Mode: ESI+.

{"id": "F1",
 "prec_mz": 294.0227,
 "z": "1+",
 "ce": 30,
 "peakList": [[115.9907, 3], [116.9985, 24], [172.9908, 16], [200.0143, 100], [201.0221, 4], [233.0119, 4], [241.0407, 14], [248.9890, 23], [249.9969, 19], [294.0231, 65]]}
Ranked ion formulas (unconfirmed): C11H13NNaO3S2+, score 0.25. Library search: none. RT = 0.8 min

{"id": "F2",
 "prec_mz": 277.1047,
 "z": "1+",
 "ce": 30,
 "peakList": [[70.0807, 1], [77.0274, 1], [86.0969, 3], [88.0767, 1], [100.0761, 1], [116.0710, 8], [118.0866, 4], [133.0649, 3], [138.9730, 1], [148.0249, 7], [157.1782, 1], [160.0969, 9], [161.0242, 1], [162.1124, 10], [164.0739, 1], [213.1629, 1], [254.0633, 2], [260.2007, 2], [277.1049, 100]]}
Low-mass fragments fit 162.1124 C7H16NO3+, 160.0969 C7H14NO3+, 118.0866 C5H12NO2+, 116.0710 C5H10NO2+, 100.0761 C5H10NO+, 86.0969 C5H12N+. No formula scored well. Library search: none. RT = 0.9 min

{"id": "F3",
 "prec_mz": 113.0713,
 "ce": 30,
 "peakList": [[69.0454, 65, "C3H5N2+ (C2H4O lost)"], [113.0713, 100, "C5H9N2O+ (precursor)"]]}
[M+H]+ of C5H8N2O, probably OCCn1ccnc1. RT = 1.6 min.
Chance of each structure for C5H8N2O [M+H]+: 73% OCCn1ccnc1; 27% none of these

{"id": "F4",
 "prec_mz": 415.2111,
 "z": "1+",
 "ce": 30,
 "peakList": [[119.0859, 100, "C9H11+"]]}
Ion formula probably C24H31O6+. RT = 1.6 min.
Chance of each structure: 30% Schizandrin, COc1cc2c(c(OC)c1OC)-c1c(cc(OC)c(OC)c1OC)CC(C)(O)C(C)C2 as [M+H-H2O]+; 8% CCc1ccc(C2OC3COC(c4ccc(CC)cc4)OC3C(C(O)CO)O2)cc1 as [M+H]+; 6% Dimethyldibenzylidene sorbitol, Cc1ccc(C2OC3COC(c4ccc(C)c(C)c4)OC3C(C(O)CO)O2)cc1C as [M+H]+; 56% none of these

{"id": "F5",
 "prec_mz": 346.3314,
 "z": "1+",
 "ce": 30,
 "peakList": [[88.0763, 3, "C4H10NO+"], [102.0919, 2], [284.2949, 44, "C18H38NO+ (C2H6O2 lost)"], [290.2114, 5], [328.3210, 4, "C20H42NO2+ (H2O lost)"], [346.3316, 100, "C20H44NO3+ (precursor)"]]}
Tentatively 2-[2-(2-hydroxyethoxy)ethyl-tetradecylamino]ethanol, CCCCCCCCCCCCCCN(CCO)CCOCCO or a related isomer (C20H43NO3, [M+H]+). RT = 1.8 min.
Chance of each structure for C20H43NO3 [M+H]+: 65% 2-[2-(2-hydroxyethoxy)ethyl-tetradecylamino]ethanol, CCCCCCCCCCCCCCN(CCO)CCOCCO; 35% none of these

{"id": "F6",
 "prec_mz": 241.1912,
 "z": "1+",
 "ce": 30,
 "peakList": [[112.1125, 100, "C7H14N+ (C6H11NO2 lost)"], [139.9147, 3], [156.1021, 24, "C8H14NO2+ (C5H11N lost)"], [241.1912, 56, "C13H25N2O2+ (precursor)"]]}
Ion C13H25N2O2+, likely [M+H]+ of C13H24N2O2; structure open. RT = 3.2 min

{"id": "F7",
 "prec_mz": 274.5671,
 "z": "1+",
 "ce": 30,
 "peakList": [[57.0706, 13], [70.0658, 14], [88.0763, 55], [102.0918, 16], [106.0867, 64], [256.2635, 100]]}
Low-mass fragments fit 70.0658 C4H8N+. No formula scored well. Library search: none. The spectrum may be mixed. RT = 3.2 min

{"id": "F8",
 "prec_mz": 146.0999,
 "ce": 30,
 "peakList": [[61.0114, 38, "C2H5S+ (C5H11N lost)"], [86.0970, 100, "C5H12N+ (C2H4S lost)"], [112.1124, 3], [123.9645, 6], [146.0999, 88, "C7H16NS+ (precursor)"]]}
Tentatively 2-(cyclopentylamino)ethanethiol, SCCNC1CCCC1 (C7H15NS, [M+H]+). RT = 3.7 min.
Chance of each structure for C7H15NS [M+H]+: 55% 2-(cyclopentylamino)ethanethiol, SCCNC1CCCC1; 4% CCCC=CNCCS (in silico); 41% none of these

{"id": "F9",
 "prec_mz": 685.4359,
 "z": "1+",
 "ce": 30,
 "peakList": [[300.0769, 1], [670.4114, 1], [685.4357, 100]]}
Composition C42H63NaO4P+; not identified further. This ion alone may not settle the call. RT = 3.9 min

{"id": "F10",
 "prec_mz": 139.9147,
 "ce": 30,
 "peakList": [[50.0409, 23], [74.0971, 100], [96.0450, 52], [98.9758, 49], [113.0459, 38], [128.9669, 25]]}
No formula scored well. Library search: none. RT = 4.2 min

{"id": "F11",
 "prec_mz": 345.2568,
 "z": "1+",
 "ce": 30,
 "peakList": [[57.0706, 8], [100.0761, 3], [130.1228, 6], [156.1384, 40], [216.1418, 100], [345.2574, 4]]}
Low-mass fragments fit 156.1384 C9H18NO+, 130.1228 C7H16NO+. Ranked ion formulas (unconfirmed): C18H37N2O2S+, score 0.15. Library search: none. RT = 4.5 min

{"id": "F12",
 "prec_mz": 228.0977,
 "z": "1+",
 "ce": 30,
 "peakList": [[57.0706, 9, "C4H9+ (C5H5N3O4 lost)"], [60.0451, 12, "C2H6NO+ (C7H8N2O3 lost)"], [69.0705, 5, "C5H9+ (C4H5N3O4 lost)"], [70.0658, 4, "C4H8N+ (C5H6N2O4 lost)"], [71.0861, 6, "C5H11+ (C4H3N3O4 lost)"], [74.0608, 10, "C3H8NO+ (C6H6N2O3 lost)"], [81.0705, 4], [83.0860, 5, "C6H11+ (C3H3N3O4 lost)"], [95.0862, 10, "C7H11+ (C2H3N3O4 lost)"], [97.1017, 4, "C7H13+ (C2HN3O4 lost)"], [104.9927, 6], [109.1015, 4], [112.0509, 100, "C4H6N3O+ (C5H8O3 lost)"], [134.0713, 8, "C7H8N3+ (C2H6O4 lost)"], [146.0714, 4], [175.1480, 6], [187.2250, 3], [193.1588, 3], [210.0764, 4], [210.2220, 4]]}
[M+H]+ of C9H13N3O4, probably Deoxycytidine, N=c1ccn(C2CC(O)C(CO)O2)c(O)n1. The spectrum may be mixed. RT = 5.2 min.
Chance of each structure for C9H13N3O4 [M+H]+: 77% Deoxycytidine, N=c1ccn(C2CC(O)C(CO)O2)c(O)n1; 23% none of these

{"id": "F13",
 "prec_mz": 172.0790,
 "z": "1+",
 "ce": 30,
 "peakList": [[69.0705, 1, "C5H9+ (C3H5NOS lost)"], [72.0814, 1, "C4H10N+ (C4H4OS lost)"], [112.0760, 6, "C6H10NO+ (C2H4S lost)"], [172.0791, 100, "C8H14NOS+ (precursor)"]]}
Ion C8H14NOS+, likely [M+H]+ of C8H13NOS; structure open. RT = 5.5 min

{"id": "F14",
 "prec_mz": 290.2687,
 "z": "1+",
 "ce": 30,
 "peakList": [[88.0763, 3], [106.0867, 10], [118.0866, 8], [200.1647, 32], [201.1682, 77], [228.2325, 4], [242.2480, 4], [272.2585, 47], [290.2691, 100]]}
Composition C16H36NO3+; not identified further. RT = 5.7 min

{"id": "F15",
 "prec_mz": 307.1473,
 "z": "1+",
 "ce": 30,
 "peakList": [[178.0322, 100, "C9H8NOS+ (C7H15NO lost)"], [307.1475, 24, "C16H23N2O2S+ (precursor)"]]}
Ion C16H23N2O2S+, likely [M+H]+ of C16H22N2O2S; structure open. RT = 6.3 min

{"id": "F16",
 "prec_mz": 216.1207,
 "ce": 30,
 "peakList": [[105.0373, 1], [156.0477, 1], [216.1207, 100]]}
Composition C8H19NNaO4+; not identified further. This ion alone may not settle the call. RT = 7.3 min

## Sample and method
Organism or sample type: Mus musculus
MS platform: Thermo Q Exactive HF-X Orbitrap
Sample: treatment: fed (control); material: Liver; genotype: wild type; method: HILIC positive mode; extract: acetonitrile/methanol/water 4/4/2
Dataset: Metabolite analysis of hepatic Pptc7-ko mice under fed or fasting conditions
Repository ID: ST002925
